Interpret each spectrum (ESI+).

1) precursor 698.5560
262.253:44[C18H32N+] 280.263:6[C18H34NO+] 500.480:15 502.495:5 518.490:45 536.507:7[C34H66NO3+ (C6H10O5 lost)] 680.544:100[C40H74NO7+ (H2O lost)] 681.455:4 698.554:47[precursor]
-> A weak lead: HexCer 34:2;O2, C40H75NO8, [M+H]+. Confidence 0.52. It comes off at 342 s.

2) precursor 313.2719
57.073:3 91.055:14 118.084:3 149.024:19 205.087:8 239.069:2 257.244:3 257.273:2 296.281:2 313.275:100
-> By mass alone: 91.055 C7H7+. Often a marker: 91.055 (benzyl or tropylium); isomers are possible. It comes off at 338 s.

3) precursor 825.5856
264.269:12[C18H34N+] 530.529:8[C36H68NO+] 548.537:24 566.547:5 640.532:5 710.591:100 728.594:37 790.557:4 808.559:42[C42H82NO11S+ (NH3 lost)]
-> The ion is C42H85N2O11S+. Likely class: Sphingolipids. Confidence 0.92. It comes off at 337 s.

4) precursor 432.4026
305.321:4[C22H41+ (C3H13NO4 lost)] 323.330:18[C22H43O+ (C3H11NO3 lost)] 341.341:6[C22H45O2+ (C3H9NO2 lost)] 344.295:4 397.368:100[C25H49O3+ (H2O + NH3 lost)] 415.378:62[C25H51O4+ (NH3 lost)] 432.398:30
-> A weak lead: MG 22:0, C25H50O4, [M+NH4]+. Confidence 0.66. It comes off at 338 s.

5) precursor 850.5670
262.255:13[C18H32N+] 551.502:10[C35H67O4+] 572.538:27 577.514:9 590.551:33[C38H72NO3+] 605.547:31 665.548:23 752.605:100[C44H82NO8+ (H2O4S lost)] 770.611:32[C44H84NO9+ (SO3 lost)] 833.567:24[C44H83NO11S+•]
-> A weak lead: SHexCer 38:2;O3, C44H83NO12S, [M+H]+. Confidence 0.61. It comes off at 340 s.

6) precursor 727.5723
184.073:37[C5H15NO4P+] 522.469:1 544.440:4 668.433:5 725.143:1 727.571:100[precursor]
-> Likely formula C41H79N2O6P ([M+H]+, ion C41H80N2O6P+). Confidence 0.80. It comes off at 339 s.

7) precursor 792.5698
184.074:7[C5H15NO4P+] 337.274:6[C21H37O3+] 339.290:88[C21H39O3+] 341.305:10[C21H41O3+] 603.531:6 649.520:31[C36H74O7P+ (C6H9NO3 lost)] 734.557:9 757.522:4 775.547:24[C42H80O10P+ (NH3 lost)] 792.572:100[precursor]
-> Tentative composition C42H83NO10P+. It comes off at 339 s.

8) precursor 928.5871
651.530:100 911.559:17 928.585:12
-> A weak lead: PI 40:6, C49H83O13P, [M+NH4]+. Confidence 0.58. It comes off at 343 s.

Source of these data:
Organism or sample type: Mus musculus
Time: 36 weeks of age
Strain: BKS (C57BLKS/J)
Material: sciatic nerve
Method: QTOF positive mode
Genotype: wild type
Treatment: high-fat diet (54% kcal lard)
Project: Metabolomics Workbench ST000780 - GNPS - High fat diet and sciatic nerves functions
